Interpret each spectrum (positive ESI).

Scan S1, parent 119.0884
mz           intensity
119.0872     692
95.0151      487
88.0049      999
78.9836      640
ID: Best ion formula, uncertain: C6H15S+. RT = 2.6 min

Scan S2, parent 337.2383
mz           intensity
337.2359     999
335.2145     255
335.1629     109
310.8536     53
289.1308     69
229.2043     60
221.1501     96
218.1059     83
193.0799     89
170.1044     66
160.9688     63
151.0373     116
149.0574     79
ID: Best ion formula, uncertain: C20H33O4+. This scan alone may not settle the call. RT = 5.4 min

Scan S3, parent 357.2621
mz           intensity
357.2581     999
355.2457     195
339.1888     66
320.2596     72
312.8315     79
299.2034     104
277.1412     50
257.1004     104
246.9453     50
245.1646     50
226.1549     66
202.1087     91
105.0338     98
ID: Best ion formula, uncertain: C18H38NaO5+. This ion alone may not settle the call. RT = 5.6 min

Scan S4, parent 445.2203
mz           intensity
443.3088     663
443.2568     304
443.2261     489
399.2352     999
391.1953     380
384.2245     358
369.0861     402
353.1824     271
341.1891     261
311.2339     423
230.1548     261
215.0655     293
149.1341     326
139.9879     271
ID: Unknown. RT = 10.3 min

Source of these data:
Instrument: maXis
Study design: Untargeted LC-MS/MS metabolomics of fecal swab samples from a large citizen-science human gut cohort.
Run details: run type: blank
Dataset: AmericanGut3K dataset
Repository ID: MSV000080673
